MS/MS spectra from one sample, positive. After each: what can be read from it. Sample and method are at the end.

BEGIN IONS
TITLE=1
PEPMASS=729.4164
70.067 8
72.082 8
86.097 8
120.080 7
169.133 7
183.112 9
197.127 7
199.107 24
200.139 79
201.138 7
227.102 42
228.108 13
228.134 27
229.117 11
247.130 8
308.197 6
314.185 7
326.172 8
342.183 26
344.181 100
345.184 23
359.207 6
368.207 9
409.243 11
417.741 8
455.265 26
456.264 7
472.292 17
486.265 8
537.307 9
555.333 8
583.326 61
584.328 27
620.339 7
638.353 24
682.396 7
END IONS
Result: Mass differences fit C3H9NO2 to 638.353. It comes off at 221 s.

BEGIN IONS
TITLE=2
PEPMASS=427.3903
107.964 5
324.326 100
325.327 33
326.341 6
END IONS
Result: [M+H]+ of C25H50N2O3; a weak lead is carboxymethyl-dimethyl-[3-(octadecanoylamino)propyl]azanium, CCCCCCCCCCCCCCCCCC(=O)NCCC[N+](C)(C)CC(=O)[O-] or something close to it. It comes off at 326 s.
Candidates for C25H50N2O3 [M+H]+, with the chance of each: carboxymethyl-dimethyl-[3-(octadecanoylamino)propyl]azanium, CCCCCCCCCCCCCCCCCC(=O)NCCC[N+](C)(C)CC(=O)[O-] 60%; CC(C)CCCCCCCCCCCCCCC(=O)NCCC[N+](C)(C)CC(=O)[O-] 4%; not listed 36%
Peaks: 324.326: C21H42NO+; 326.341: C21H44NO+

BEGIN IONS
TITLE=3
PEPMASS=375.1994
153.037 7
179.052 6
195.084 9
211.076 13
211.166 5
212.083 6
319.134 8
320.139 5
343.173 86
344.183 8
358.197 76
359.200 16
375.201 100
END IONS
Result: Tentative composition C22H31O3S+. It comes off at 275 s.
Candidates for C22H30O3S [M+H]+, with the chance of each: Cc1cc(S(=O)c2cc(C)c(O)c(C(C)(C)C)c2)cc(C(C)(C)C)c1O 24%; Cc1cc(O)c(C(C)(C)C)cc1S(=O)c1cc(C(C)(C)C)c(O)cc1C 23%; Cc1cc(O)cc(C(C)(C)C)c1S(=O)c1c(C)cc(O)cc1C(C)(C)C 4%; not listed 49%
Peaks: 153.037: C8H9OS+; 179.052: C10H11OS+; 195.084: C11H15OS+; 211.076: C14H11O2+; 343.173: C21H27O2S+ (CH4O lost); 358.197: C22H30O2S+•; 375.201: precursor

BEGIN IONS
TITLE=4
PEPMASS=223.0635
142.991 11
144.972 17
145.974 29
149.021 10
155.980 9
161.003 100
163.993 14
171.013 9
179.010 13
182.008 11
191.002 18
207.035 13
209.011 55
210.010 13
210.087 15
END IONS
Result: Likely iron adduct ion: FeC8H18NONa+. It comes off at 241 s.

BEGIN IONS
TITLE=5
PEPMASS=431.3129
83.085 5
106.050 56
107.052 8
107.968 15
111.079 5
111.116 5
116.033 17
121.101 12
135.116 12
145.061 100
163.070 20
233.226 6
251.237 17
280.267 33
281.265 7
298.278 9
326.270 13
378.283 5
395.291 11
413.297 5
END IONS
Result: [M+H]+ of C22H42N2O6; a weak lead is N-3-hydroxy-13-methyl-hexadecanoyl glycyl-serine, CC(C)CCCCCCCCCCCC(O)CC(=O)NCC(=O)NC(CO)C(=O)O or something close to it. It comes off at 299 s.
Candidates for C22H42N2O6 [M+H]+, with the chance of each: N-3-hydroxy-13-methyl-hexadecanoyl glycyl-serine, CC(C)CCCCCCCCCCCC(O)CC(=O)NCC(=O)NC(CO)C(=O)O 64%; CCCCCCCCCCCCCCC(O)CC(=O)NCC(=O)NC(CO)C(=O)O (in silico) 4%; not listed 32%
Peaks: 83.085: C6H11+; 106.050: C3H8NO3+; 111.116: C8H15+; 121.101: C9H13+; 135.116: C10H15+; 145.061: C5H9N2O3+; 233.226: C17H29+; 251.237: C17H31O+; 326.270: C19H36NO3+; 395.291: C22H39N2O4+ (2 H2O lost)

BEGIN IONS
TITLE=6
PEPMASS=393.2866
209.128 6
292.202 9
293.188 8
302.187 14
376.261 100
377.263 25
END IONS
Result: Tentatively CC(C)(C)C(=O)Nc1cc(NC(=O)C(C)(C)C)cc(NC(=O)C(C)(C)C)c1 (C21H33N3O3, [M+NH4]+). Class: Benzene and substituted derivatives. It comes off at 264 s.
Candidates for C21H33N3O3 [M+NH4]+, with the chance of each: CC(C)(C)C(=O)Nc1cc(NC(=O)C(C)(C)C)cc(NC(=O)C(C)(C)C)c1 67%; N-[3,5-bis(2-methylbutanoylamino)phenyl]-2-methylbutanamide, CCC(C)C(=O)Nc1cc(NC(=O)C(C)CC)cc(NC(=O)C(C)CC)c1 5%; not listed 28%
Peaks: 209.128: C11H17N2O2+; 292.202: C16H26N3O2+; 302.187: C19H26O3+•; 376.261: C21H34N3O3+ (NH3 lost)

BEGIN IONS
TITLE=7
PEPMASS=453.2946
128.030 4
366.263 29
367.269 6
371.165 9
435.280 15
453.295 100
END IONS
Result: Ion formula C22H42N2NaO6+; adduct and structure open. This ion alone may not settle the call. It comes off at 300 s.

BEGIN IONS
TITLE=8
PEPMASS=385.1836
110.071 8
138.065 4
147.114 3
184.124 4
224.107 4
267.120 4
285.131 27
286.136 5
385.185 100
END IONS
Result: Small ions: 110.071 C5H8N3+. Ranked ion formulas (unconfirmed): C17H30NaO8+, score 0.40. It comes off at 227 s.

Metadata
Organism or sample type: Bacteroides thetaiotaomicron
Acquired on: impact HD
Strain: VPI-5482
Treatment: reference chemical compound mix
Material: bacterial culture
Setting: anaerobic
Time: 48 h
Extract: methanol-water (1:1)
Medium: diluted BHI
Title: Human Gut Bacteria Pilot Biotransformation 48h
